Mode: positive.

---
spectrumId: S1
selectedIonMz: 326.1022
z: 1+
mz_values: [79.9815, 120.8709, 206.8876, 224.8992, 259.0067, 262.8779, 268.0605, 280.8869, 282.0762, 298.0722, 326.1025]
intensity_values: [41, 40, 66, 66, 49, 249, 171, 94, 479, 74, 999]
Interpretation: Composition C18H16NO5+; not identified further. This scan alone may not settle the call. Estimated probability 0.96. It comes off at 2.7 min.
Annotated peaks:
- 326.1025: C18H16NO5+ (precursor)
- 298.0722: C16H12NO5+ loss of C2H4
- 282.0762: C16H12NO4+ loss of C2H4O
- 268.0605: C15H10NO4+ loss of C3H6O

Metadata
Acquired on: Q Exactive
Study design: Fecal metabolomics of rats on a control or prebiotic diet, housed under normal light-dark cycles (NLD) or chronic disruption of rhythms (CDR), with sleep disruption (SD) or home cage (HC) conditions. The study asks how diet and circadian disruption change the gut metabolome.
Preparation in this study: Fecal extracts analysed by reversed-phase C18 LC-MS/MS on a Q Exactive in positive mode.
This injection: run type: standard
Title: ONR Primary - Rat - fecal
Keywords: ONR, Stool, metabolomics, sleep, GNPS
